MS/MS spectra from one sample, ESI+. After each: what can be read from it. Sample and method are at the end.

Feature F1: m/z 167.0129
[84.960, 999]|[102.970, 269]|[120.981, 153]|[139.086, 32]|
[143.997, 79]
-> Reads as inorganic or metal-containing ion. It comes off at 1.1 min.

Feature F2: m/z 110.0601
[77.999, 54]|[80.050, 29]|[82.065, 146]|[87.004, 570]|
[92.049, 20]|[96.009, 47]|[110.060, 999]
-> Ion formula probably C6H8NO+. It comes off at 1.1 min.

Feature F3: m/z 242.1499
[84.045, 326] C4H6NO+|[86.097, 763] C5H12N+|[129.066, 113] C5H9N2O2+|[131.118, 32]|
[141.066, 100] C6H9N2O2+|[197.128, 999] C10H17N2O2+ loss of CH3NO|[225.124, 171] C11H17N2O3+ loss of NH3
-> Tentatively CC(C)CC1NC(=O)C(CCC(N)=O)NC1=O or a related isomer (C11H19N3O3, [M+H]+). It comes off at 1.2 min.
Structure candidates for C11H19N3O3 [M+H]+, most likely first: CC(C)CC1NC(=O)C(CCC(N)=O)NC1=O, p=63%; 3-(5-butan-2-yl-3,6-dioxopiperazin-2-yl)propanamide, CCC(C)C1NC(=O)C(CCC(N)=O)NC1=O (in silico), p=3%; not listed, p=34%

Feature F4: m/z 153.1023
[80.050, 44] C5H6N+ loss of C3H7NO|[81.070, 8] C6H9+ loss of C2H4N2O|[82.065, 14] C5H8N+ loss of C3H5NO|[84.081, 105] C5H10N+ loss of C3H3NO|
[86.060, 11] C4H8NO+ loss of C4H5N|[86.097, 48] C5H12N+ loss of C3HNO|[93.070, 8] C7H9+ loss of CH4N2O|[94.029, 9] C5H4NO+ loss of C3H9N|
[94.065, 25] C6H8N+ loss of C2H5NO|[95.049, 24] C6H7O+ loss of C2H6N2|[96.081, 9] C6H10N+ loss of C2H3NO|[97.040, 8] C4H5N2O+ loss of C4H8|
[97.076, 11] C5H9N2+ loss of C3H4O|[107.049, 9] C7H7O+ loss of CH6N2|[108.081, 41] C7H10N+ loss of CH3NO|[110.060, 14] C6H8NO+ loss of C2H5N|
[110.097, 21] C7H12N+ loss of HNCO|[111.055, 27] C5H7N2O+ loss of C3H6|[111.092, 17] C6H11N2+ loss of C2H2O|[111.968, 13]|
[112.076, 19] C6H10NO+ loss of C2H3N|[125.071, 16] C6H9N2O+ loss of C2H4|[125.107, 24] C7H13N2+ loss of CO|[135.092, 15] C8H11N2+ loss of H2O|
[136.076, 31] C8H10NO+ loss of NH3|[136.112, 135]|[138.079, 50] C7H10N2O+•|[153.102, 999] C8H13N2O+ (precursor)
-> Likely formula C8H12N2O ([M+H]+, ion C8H13N2O+). It comes off at 1.2 min.

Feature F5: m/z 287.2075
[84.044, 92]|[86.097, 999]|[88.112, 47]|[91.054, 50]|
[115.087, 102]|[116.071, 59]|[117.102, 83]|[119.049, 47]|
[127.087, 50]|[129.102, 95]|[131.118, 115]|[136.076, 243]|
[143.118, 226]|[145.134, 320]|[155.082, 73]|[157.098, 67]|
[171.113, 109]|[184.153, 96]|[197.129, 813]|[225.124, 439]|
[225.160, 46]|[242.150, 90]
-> Formula candidates: C13H27N4O3+ 0.88. If right, neutral C13H26N4O3, [M+H]+. Under C13H27N4O3+: peaks explained: 242.150 C11H20N3O3+, 225.160 C12H21N2O2+, 197.129 C10H17N2O2+, 171.113 C8H15N2O2+, 157.098 C7H13N2O2+, 155.082 C7H11N2O2+, 145.134 C7H17N2O+, 143.118 C7H15N2O+, 136.076 C8H10NO+, 131.118 C6H15N2O+, 129.102 C6H13N2O+, 127.087 C6H11N2O+, 119.049 C8H7O+, 117.102 C5H13N2O+, 116.071 C5H10NO2+, 115.087 C5H11N2O+, 91.054 C7H7+, 88.112 C5H14N+, 86.097 C5H12N+, 84.044 C4H6NO+. It comes off at 1.2 min.

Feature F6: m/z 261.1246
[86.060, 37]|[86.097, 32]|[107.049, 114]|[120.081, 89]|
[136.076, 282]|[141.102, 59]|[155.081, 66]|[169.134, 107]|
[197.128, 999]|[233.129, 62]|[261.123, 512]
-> Likely formula C14H16N2O3 ([M+H]+, ion C14H17N2O3+). It comes off at 1.2 min.

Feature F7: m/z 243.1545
[81.070, 104] C6H9+|[84.081, 55] C5H10N+|[86.096, 50] C5H12N+|[102.091, 999] C5H12NO+|
[123.117, 318]|[128.107, 44] C7H14NO+|[193.138, 39]|[198.132, 83]
-> Ion formula probably C8H23N2O6+. Another ion of the same compound would help confirm this. It comes off at 1.3 min.

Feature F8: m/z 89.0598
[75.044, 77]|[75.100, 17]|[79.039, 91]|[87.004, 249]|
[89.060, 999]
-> Likely formula C4H8O2 ([M+H]+, ion C4H9O2+). It comes off at 1.3 min.

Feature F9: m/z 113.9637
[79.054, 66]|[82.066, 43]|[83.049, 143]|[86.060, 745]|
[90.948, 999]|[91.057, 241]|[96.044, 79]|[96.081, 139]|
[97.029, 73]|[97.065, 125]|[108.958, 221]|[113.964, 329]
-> No confident match or formula. It comes off at 1.3 min.

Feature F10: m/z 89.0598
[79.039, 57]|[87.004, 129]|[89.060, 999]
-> Ion formula probably C4H9O2+. This scan alone may not settle the call. It comes off at 1.4 min.

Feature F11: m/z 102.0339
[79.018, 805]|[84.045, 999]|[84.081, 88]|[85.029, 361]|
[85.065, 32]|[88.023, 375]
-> Unknown. It comes off at 1.4 min.

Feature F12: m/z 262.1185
[85.040, 110] C3H5N2O+|[115.087, 31]|[120.081, 38]|[130.065, 167] C9H8N+|
[132.081, 311] C9H10N+|[144.081, 33]|[146.060, 168] C9H8NO+|[159.092, 88] C10H11N2+|
[170.060, 49] C11H8NO+ loss of C2H8N2O2|[171.092, 38]|[187.087, 94] C11H11N2O+ loss of C2H5NO2|[188.071, 999] C11H10NO2+ loss of C2H6N2O|
[198.103, 37]|[199.087, 37]|[205.097, 301] C11H13N2O2+ loss of C2H3NO|[216.113, 231] C12H14N3O+ loss of CH2O2|
[244.108, 139] C13H14N3O2+ loss of H2O|[262.120, 171] C13H16N3O3+ (precursor)
-> Tentatively Glycyl-tryptophan, NCC(=O)NC(Cc1c[nH]c2ccccc12)C(=O)O or a related isomer (C13H15N3O3, [M+H]+). Class: Carboxylic acids and derivatives. It comes off at 1.4 min.
Structure candidates for C13H15N3O3 [M+H]+, most likely first: Glycyl-tryptophan, NCC(=O)NC(Cc1c[nH]c2ccccc12)C(=O)O, p=68%; not listed, p=32%

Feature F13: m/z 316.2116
[76.076, 35] C3H10NO+|[81.070, 43] C6H9+|[84.081, 57] C5H10N+|[85.065, 30] C5H9O+|
[86.097, 75] C5H12N+|[99.044, 33] C5H7O2+|[102.091, 56] C5H12NO+|[115.039, 34] C5H7O3+|
[116.071, 217] C5H10NO2+|[116.107, 407] C6H14NO+|[123.117, 163] C9H15+|[159.065, 147] C7H11O4+|
[173.129, 136]|[176.092, 136] C7H14NO4+|[201.124, 28]|[216.123, 632] C10H18NO4+|
[298.143, 23]|[316.212, 999] C16H30NO5+ (precursor)
-> [M+H]+ of C16H29NO5; best candidate, uncertain: COC(=O)CCC(=O)OCCN1C(C)(C)CC(O)CC1(C)C. It comes off at 1.5 min.
Structure candidates for C16H29NO5 [M+H]+, most likely first: COC(=O)CCC(=O)OCCN1C(C)(C)CC(O)CC1(C)C, p=67%; C=C(CC(=O)OC)OOCCN1C(C)(C)CC(O)CC1(C)C, p=7%; COC(=O)CCC(=O)OCCN1C(C)(C)CCC(O)C1(C)C, p=3%; not listed, p=23%

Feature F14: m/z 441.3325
[84.081, 70] C5H10N+|[102.091, 999] C5H12NO+|[123.117, 96] C9H15+|[128.107, 45] C7H14NO+|
[140.143, 130] C9H18N+|[184.169, 41] C11H22NO+|[258.170, 44] C13H24NO4+|[441.333, 794] C24H45N2O5+ (precursor)
-> Likely formula C24H44N2O5 ([M+H]+, ion C24H45N2O5+). It comes off at 1.5 min.
Structure candidates for C24H44N2O5 [M+H]+, most likely first: CC1(C)CC(OC(=O)CCC(=O)OC2CC(C)(C)N(CCO)C(C)(C)C2)CC(C)(C)N1 (in silico), p=16%; not listed, p=84%

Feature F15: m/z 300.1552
[76.040, 89] C2H6NO2+|[84.045, 247] C4H6NO+|[86.097, 701] C5H12N+|[89.060, 812] C4H9O2+|
[116.071, 225] C5H10NO2+|[129.066, 103] C5H9N2O2+|[133.086, 513] C6H13O3+|[141.066, 97] C6H9N2O2+|
[173.092, 156] C7H13N2O3+|[177.112, 150] C8H17O4+|[189.123, 31]|[197.128, 999] C10H17N2O2+|
[225.124, 237] C11H17N2O3+ loss of C2H5NO2|[282.145, 129] C13H20N3O4+ loss of H2O|[283.175, 421]
-> Likely formula C13H21N3O5 ([M+H]+, ion C13H22N3O5+). It comes off at 1.5 min.

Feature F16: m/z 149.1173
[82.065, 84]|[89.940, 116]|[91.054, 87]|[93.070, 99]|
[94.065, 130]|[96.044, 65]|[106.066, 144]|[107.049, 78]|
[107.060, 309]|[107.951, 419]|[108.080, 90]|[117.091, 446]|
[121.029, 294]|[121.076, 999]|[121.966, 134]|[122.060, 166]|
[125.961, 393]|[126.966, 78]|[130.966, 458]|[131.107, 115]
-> Losses from the precursor: H2O to 131.107, CH4O to 117.091. It comes off at 1.5 min.

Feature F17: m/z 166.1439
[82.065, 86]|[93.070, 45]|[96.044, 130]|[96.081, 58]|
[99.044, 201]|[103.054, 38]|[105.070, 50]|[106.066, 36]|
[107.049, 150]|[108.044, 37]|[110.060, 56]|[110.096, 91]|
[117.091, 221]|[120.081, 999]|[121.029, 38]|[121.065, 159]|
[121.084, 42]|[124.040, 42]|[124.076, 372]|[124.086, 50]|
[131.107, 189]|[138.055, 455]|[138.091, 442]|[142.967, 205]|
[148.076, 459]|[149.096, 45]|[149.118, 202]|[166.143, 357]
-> Ion formula probably C7H20NO3+. This scan alone may not settle the call. It comes off at 1.5 min.

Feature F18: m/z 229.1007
[86.097, 35]|[116.071, 52] C5H10NO2+|[125.071, 203] C6H9N2O+|[153.102, 100] C8H13N2O+ loss of C2H4OS|
[181.097, 999] C9H13N2O2+ loss of CH4S|[229.101, 190] C10H17N2O2S+ (precursor)
-> Tentatively cyclo(methionylpropyl), CSCCC1NC(=O)C2CCCN2C1=O or a related isomer (C10H16N2O2S, [M+H]+). It comes off at 1.5 min.
Structure candidates for C10H16N2O2S [M+H]+, most likely first: cyclo(methionylpropyl), CSCCC1NC(=O)C2CCCN2C1=O, p=59%; not listed, p=41%

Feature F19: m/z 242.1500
[84.045, 312] C4H6NO+|[86.097, 770] C5H12N+|[129.066, 111] C5H9N2O2+|[129.102, 39]|
[131.118, 31]|[141.066, 101] C6H9N2O2+|[197.129, 999] C10H17N2O2+ loss of CH3NO|[225.123, 127] C11H17N2O3+ loss of NH3
-> Tentatively CC(C)CC1NC(=O)C(CCC(N)=O)NC1=O or a related isomer (C11H19N3O3, [M+H]+). Class: Carboxylic acids and derivatives. It comes off at 1.5 min.
Structure candidates for C11H19N3O3 [M+H]+, most likely first: CC(C)CC1NC(=O)C(CCC(N)=O)NC1=O, p=63%; 3-(5-butan-2-yl-3,6-dioxopiperazin-2-yl)propanamide, CCC(C)C1NC(=O)C(CCC(N)=O)NC1=O (in silico), p=3%; not listed, p=34%

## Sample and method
Organism or sample type: Homo sapiens
MS platform: Q Exactive
Run details: method: C18 reverse phase, ESI positive, Q Exactive; material: tooth powder; extract: methanol-water (1:1); clinical group: no disease reported
Study: phase2 1000 teeth
Tags: Teeth, Stains
